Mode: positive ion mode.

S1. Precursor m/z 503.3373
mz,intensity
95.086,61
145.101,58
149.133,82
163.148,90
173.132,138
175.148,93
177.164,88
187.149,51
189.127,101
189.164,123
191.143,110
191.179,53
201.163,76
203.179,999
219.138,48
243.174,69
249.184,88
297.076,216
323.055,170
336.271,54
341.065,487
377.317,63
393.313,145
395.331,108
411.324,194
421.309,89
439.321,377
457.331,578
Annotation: Likely Medicagenic acid, CC1(C)CCC2(C(=O)O)CCC3(C)C(=CCC4C5(C)CC(O)C(O)C(C)(C(=O)O)C5CCC43C)C2C1 or a close isomer (C30H46O6, [M+H]+). RT 5.6 min.
Fragment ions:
95.086 = C7H11+
145.101 = C11H13+
149.133 = C11H17+
163.148 = C12H19+
173.132 = C13H17+
175.148 = C13H19+
177.164 = C13H21+
189.127 = C13H17O+
189.164 = C14H21+
191.143 = C13H19O+
191.179 = C14H23+
201.163 = C15H21+
203.179 = C15H23+
219.138 = C14H19O2+
243.174 = C17H23O+
249.184 = C16H25O2+
395.331 = C28H43O+
411.324 = C28H43O2+ loss of C2H4O4
421.309 = C29H41O2+ loss of CH6O4
439.321 = C29H43O3+ loss of CH2O2 + H2O
457.331 = C29H45O4+ loss of CH2O2
Possible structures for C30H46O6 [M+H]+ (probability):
41% Medicagenic acid, CC1(C)CCC2(C(=O)O)CCC3(C)C(=CCC4C5(C)CC(O)C(O)C(C)(C(=O)O)C5CCC43C)C2C1
59% something else

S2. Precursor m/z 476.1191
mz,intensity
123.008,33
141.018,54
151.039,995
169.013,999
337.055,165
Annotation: Formula candidates: C22H22NO11+ (76% of fragment height); C23H26NO6S2+ (80% of fragment height). The first would be C22H18O11 as [M+NH4]+. Assuming C22H22NO11+: fragments: 337.055 C15H13O9+, 169.013 C7H5O5+, 151.039 C8H7O3+, 141.018 C6H5O4+. RT 6.0 min.

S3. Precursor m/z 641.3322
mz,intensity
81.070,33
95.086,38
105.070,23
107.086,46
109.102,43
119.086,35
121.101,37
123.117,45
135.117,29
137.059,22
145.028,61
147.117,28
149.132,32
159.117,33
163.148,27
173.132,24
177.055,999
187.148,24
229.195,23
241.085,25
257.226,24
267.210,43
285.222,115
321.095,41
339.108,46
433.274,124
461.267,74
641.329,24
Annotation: Best ion formula, uncertain: C36H49O10+. RT 5.5 min.
Fragment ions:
107.086 = C8H11+
109.102 = C8H13+
123.117 = C9H15+
145.028 = C9H5O2+
177.055 = C10H9O3+
267.210 = C20H27+
285.222 = C20H29O+
339.108 = C16H19O8+
433.274 = C29H37O3+
461.267 = C30H37O4+
641.329 = C36H49O10+ precursor

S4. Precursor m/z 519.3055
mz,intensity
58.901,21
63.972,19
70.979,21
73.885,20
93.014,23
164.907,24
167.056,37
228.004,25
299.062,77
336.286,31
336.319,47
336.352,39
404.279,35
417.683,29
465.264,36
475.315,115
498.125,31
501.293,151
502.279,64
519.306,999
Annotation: Mass differences fit NH3 to 502.279, CO2 to 475.315. RT 5.8 min.

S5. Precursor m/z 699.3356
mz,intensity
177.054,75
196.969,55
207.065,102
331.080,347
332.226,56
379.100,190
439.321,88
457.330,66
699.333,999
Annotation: Best ion formula, uncertain: C36H52NaO12+. RT 5.6 min.
Fragment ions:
177.054 = C10H9O3+
207.065 = C11H11O4+
379.100 = C16H20NaO9+
439.321 = C29H43O3+
699.333 = C36H52NaO12+ precursor

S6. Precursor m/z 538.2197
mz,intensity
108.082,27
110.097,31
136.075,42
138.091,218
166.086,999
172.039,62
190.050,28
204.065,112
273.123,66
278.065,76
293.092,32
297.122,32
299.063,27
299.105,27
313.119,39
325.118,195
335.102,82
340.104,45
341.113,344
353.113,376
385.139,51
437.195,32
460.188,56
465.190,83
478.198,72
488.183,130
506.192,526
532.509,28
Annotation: C28H32N3O8+; most likely C28H31N3O8 as [M+H]+. No structure assigned. RT 5.5 min.
Fragment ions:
136.075 = C8H10NO+
138.091 = C8H12NO+
166.086 = C9H12NO2+
172.039 = C10H6NO2+
204.065 = C11H10NO3+
273.123 = C15H17N2O3+
278.065 = C13H12NO6+
325.118 = C18H17N2O4+
335.102 = C19H15N2O4+
340.104 = C15H18NO8+
341.113 = C18H17N2O5+
353.113 = C19H17N2O5+
385.139 = C20H21N2O6+
460.188 = C26H26N3O5+ loss of C2H6O3
478.198 = C26H28N3O6+ loss of C2H4O2
488.183 = C27H26N3O6+ loss of CH6O2
506.192 = C27H28N3O7+ loss of CH4O

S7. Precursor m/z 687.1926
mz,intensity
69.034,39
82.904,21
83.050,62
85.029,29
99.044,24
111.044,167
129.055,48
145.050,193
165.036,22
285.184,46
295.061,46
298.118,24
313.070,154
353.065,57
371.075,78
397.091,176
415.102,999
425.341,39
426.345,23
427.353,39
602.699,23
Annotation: Formula candidates: C33H35O16+ (82% of fragment height). The first would be C33H34O16 as [M+H]+. Assuming C33H35O16+: fragments: 415.102 C21H19O9+, 397.091 C21H17O8+, 371.075 C19H15O8+, 353.065 C19H13O7+, 313.070 C17H13O6+, 295.061 C17H11O5+, 285.184 C19H25O2+, 145.050 C6H9O4+, 129.055 C6H9O3+, 111.044 C6H7O2+, 83.050 C5H7O+. RT 5.7 min.

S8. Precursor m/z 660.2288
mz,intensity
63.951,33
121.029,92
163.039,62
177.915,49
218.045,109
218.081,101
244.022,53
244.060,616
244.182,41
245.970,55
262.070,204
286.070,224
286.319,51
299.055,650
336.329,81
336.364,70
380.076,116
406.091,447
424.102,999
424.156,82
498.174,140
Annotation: Best ion formula, uncertain: C32H38NO14+. This ion alone may not settle the call. RT 6.0 min.
Fragment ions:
121.029 = C7H5O2+
163.039 = C9H7O3+
218.045 = C11H8NO4+
218.081 = C12H12NO3+
244.060 = C13H10NO4+
262.070 = C13H12NO5+
286.070 = C15H12NO5+
299.055 = C16H11O6+
380.076 = C20H14NO7+
406.091 = C22H16NO7+
424.102 = C22H18NO8+
498.174 = C26H28NO9+

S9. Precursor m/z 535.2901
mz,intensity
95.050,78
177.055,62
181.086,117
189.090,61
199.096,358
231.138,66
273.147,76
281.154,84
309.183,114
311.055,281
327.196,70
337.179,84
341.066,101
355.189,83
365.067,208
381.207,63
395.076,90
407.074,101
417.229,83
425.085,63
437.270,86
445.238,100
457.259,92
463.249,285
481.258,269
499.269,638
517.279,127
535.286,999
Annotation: Mass differences fit H2O to 517.279, 2 H2O to 499.269, 3 H2O to 481.258. Small ions: 95.050 C6H7O+. RT 5.4 min.

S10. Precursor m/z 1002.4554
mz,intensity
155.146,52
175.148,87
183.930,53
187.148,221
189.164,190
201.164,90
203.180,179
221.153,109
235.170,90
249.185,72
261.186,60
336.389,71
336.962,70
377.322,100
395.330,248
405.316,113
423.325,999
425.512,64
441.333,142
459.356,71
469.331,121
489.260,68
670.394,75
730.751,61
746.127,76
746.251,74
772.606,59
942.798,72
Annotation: Best ion formula, uncertain: C47H72NO22+. Likely class: Prenol lipids. RT 5.9 min.
Fragment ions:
175.148 = C13H19+
187.148 = C14H19+
189.164 = C14H21+
201.164 = C15H21+
203.180 = C15H23+
221.153 = C14H21O2+
235.170 = C15H23O2+
249.185 = C16H25O2+
261.186 = C17H25O2+
377.322 = C28H41+
395.330 = C28H43O+
405.316 = C29H41O+
423.325 = C29H43O2+
469.331 = C30H45O4+
489.260 = C38H33+
670.394 = C38H56NO9+
746.251 = C32H44NO19+
Possible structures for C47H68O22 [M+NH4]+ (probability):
7% Basellasaponin C, CC1(C)CCC2(C(=O)OC3OC(CO)C(O)C(O)C3O)CCC3(C)C(=CCC4C5(C)CCC(OC6OC(C(=O)O)C7OC(O)(C(=O)O)C(OCC(=O)O)OC7C6O)C(C)(C(=O)O)C5CCC43C)C2C1
6% CC1(C(=O)O)CCC2(C(=O)OC3OC(CO)C(O)C(O)C3O)CCC3(C)C(=CCC4C5(C)CCC(OC6OC(C(=O)O)C7OC(O)(C(=O)O)C(OCC(=O)O)OC7C6O)C(C)(C)C5CCC43C)C2C1
87% something else

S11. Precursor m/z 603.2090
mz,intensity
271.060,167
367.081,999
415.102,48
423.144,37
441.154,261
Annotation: Mass differences fit C6H10O5 to 441.154. Formula candidates: C30H35O13+ (96% of fragment height). The first would be C30H34O13 as [M+H]+. Assuming C30H35O13+: fragment formulas: 441.154 C24H25O8+, 415.102 C21H19O9+, 367.081 C20H15O7+, 271.060 C15H11O5+. RT 5.8 min.

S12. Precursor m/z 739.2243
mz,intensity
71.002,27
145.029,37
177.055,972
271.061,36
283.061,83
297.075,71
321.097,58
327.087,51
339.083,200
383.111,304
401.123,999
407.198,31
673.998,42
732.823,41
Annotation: Best ion formula, uncertain: C37H39O16+. RT 5.8 min.
Fragment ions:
177.055 = C10H9O3+
283.061 = C16H11O5+
297.075 = C17H13O5+
321.097 = C16H17O7+
327.087 = C18H15O6+
401.123 = C21H21O8+

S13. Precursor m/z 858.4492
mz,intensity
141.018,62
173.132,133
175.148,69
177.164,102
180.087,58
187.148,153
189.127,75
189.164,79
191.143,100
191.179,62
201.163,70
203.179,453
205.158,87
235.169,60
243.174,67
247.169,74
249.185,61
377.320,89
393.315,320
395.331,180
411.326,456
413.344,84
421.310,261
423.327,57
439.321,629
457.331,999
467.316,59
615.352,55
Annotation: [M+NH4]+ of C42H64O17; a weak lead is CC1(C)CCC2(C(=O)OC3OC(CO)C(O)C(O)C3O)CCC3(C)C(=CCC4C5(C)CC(O)C(OC6OC(C(=O)O)C(O)C(O)C6O)C(C)(C(=O)O)C5CCC43C)C2C1 or something close to it. RT 5.6 min.
Fragment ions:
141.018 = C6H5O4+
173.132 = C13H17+
175.148 = C13H19+
177.164 = C13H21+
180.087 = C6H14NO5+
187.148 = C14H19+
189.127 = C13H17O+
189.164 = C14H21+
191.143 = C13H19O+
191.179 = C14H23+
201.163 = C15H21+
203.179 = C15H23+
205.158 = C14H21O+
235.169 = C15H23O2+
243.174 = C17H23O+
247.169 = C16H23O2+
249.185 = C16H25O2+
377.320 = C28H41+
393.315 = C28H41O+
395.331 = C28H43O+
411.326 = C28H43O2+
413.344 = C28H45O2+
421.310 = C29H41O2+
423.327 = C29H43O2+
439.321 = C29H43O3+
457.331 = C29H45O4+
467.316 = C30H43O4+
615.352 = C35H51O9+

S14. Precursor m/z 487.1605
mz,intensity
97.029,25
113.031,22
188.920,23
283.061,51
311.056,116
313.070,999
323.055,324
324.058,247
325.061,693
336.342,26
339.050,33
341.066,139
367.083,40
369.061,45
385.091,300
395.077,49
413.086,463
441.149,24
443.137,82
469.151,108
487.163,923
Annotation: Best ion formula, uncertain: C25H27O10+. RT 5.6 min.
Fragment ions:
283.061 = C16H11O5+
311.056 = C17H11O6+
313.070 = C17H13O6+
323.055 = C18H11O6+
341.066 = C18H13O7+
369.061 = C19H13O8+
385.091 = C20H17O8+
413.086 = C21H17O9+ loss of C4H10O
469.151 = C25H25O9+ loss of H2O
487.163 = C25H27O10+ precursor

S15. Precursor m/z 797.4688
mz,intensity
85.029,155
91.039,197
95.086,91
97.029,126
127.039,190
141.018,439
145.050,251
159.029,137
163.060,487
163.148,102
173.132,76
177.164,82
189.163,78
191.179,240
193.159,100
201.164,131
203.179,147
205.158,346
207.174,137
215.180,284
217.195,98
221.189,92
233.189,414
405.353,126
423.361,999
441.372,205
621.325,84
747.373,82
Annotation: C42H69O14+; most likely C42H68O14 as [M+H]+. No structure assigned. RT 5.9 min.
Fragment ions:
85.029 = C4H5O2+
91.039 = C3H7O3+
95.086 = C7H11+
97.029 = C5H5O2+
127.039 = C6H7O3+
141.018 = C6H5O4+
145.050 = C6H9O4+
159.029 = C6H7O5+
163.060 = C6H11O5+
163.148 = C12H19+
173.132 = C13H17+
177.164 = C13H21+
191.179 = C14H23+
193.159 = C13H21O+
201.164 = C15H21+
203.179 = C15H23+
205.158 = C14H21O+
207.174 = C14H23O+
215.180 = C16H23+
217.195 = C16H25+
221.189 = C15H25O+
233.189 = C16H25O+
405.353 = C30H45+
423.361 = C30H47O+
441.372 = C30H49O2+
621.325 = C33H49O11+

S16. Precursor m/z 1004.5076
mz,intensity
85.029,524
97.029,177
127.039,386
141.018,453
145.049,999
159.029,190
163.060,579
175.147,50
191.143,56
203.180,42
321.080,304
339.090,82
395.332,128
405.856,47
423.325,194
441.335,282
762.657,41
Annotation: C48H78NO21+; most likely C48H74O21 as [M+NH4]+. No structure assigned. RT 6.0 min.
Fragment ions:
85.029 = C4H5O2+
97.029 = C5H5O2+
127.039 = C6H7O3+
141.018 = C6H5O4+
145.049 = C6H9O4+
159.029 = C6H7O5+
163.060 = C6H11O5+
191.143 = C13H19O+
203.180 = C15H23+
321.080 = C12H17O10+
395.332 = C28H43O+
423.325 = C29H43O2+
441.335 = C29H45O3+

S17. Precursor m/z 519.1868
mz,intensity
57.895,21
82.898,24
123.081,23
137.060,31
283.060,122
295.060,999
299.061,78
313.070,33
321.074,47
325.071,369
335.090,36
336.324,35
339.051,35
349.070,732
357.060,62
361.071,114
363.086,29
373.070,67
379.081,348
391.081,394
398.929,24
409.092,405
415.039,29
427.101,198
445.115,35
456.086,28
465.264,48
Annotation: C26H31O11+; most likely C26H30O11 as [M+H]+. No structure assigned. Much of the strong signal is not assigned to this ion. RT 5.7 min.

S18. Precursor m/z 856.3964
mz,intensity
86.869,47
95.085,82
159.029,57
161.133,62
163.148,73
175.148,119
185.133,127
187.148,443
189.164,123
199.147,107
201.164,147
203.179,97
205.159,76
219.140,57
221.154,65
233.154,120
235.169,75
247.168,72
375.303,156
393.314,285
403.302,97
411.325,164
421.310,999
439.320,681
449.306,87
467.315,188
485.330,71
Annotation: [M+NH4]+ of C41H58O18; a weak lead is C=C1CCC2(C(=O)O)CCC3(C)C(=CCC4C5(C)CC(O)C(OC6OC(C(=O)O)C(O)C(OC7OC(C(=O)O)C(O)C(O)C7O)C6O)C(C)(C(=O)O)C5CCC43C)C2C1 or something close to it. RT 6.0 min.
Fragment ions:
95.085 = C7H11+
159.029 = C6H7O5+
161.133 = C12H17+
163.148 = C12H19+
175.148 = C13H19+
185.133 = C14H17+
187.148 = C14H19+
189.164 = C14H21+
201.164 = C15H21+
203.179 = C15H23+
205.159 = C14H21O+
221.154 = C14H21O2+
233.154 = C15H21O2+
235.169 = C15H23O2+
375.303 = C28H39+
393.314 = C28H41O+
411.325 = C28H43O2+
421.310 = C29H41O2+
439.320 = C29H43O3+
449.306 = C30H41O3+
467.315 = C30H43O4+
Possible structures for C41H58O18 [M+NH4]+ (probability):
8% C=C1CCC2(C(=O)O)CCC3(C)C(=CCC4C5(C)CC(O)C(OC6OC(C(=O)O)C(O)C(OC7OC(C(=O)O)C(O)C(O)C7O)C6O)C(C)(C(=O)O)C5CCC43C)C2C1
4% CC1(C)CCC2(C(=O)O)CCC3(C)C(=CCC4C5(C)CC(O)C(OC6OC(C(=O)O)C7OC(O)(C(=O)O)C(OCC(=O)O)OC7C6O)C(C)(C(=O)O)C5CCC43C)C2C1 (in silico)
88% something else

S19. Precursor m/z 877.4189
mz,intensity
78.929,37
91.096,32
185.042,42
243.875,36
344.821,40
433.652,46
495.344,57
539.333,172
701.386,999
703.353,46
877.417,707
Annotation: C43H66NaO17+; most likely C43H66O17 as [M+Na]+. No structure assigned. RT 5.9 min.
Fragment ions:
185.042 = C6H10NaO5+
495.344 = C30H48NaO4+
539.333 = C31H48NaO6+
701.386 = C37H58NaO11+
877.417 = C43H66NaO17+ precursor

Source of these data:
Organism: Ctenodon viscidulus
Acquired on: Orbitrap Fusion
Setting: botanical garden, adult live plants
Data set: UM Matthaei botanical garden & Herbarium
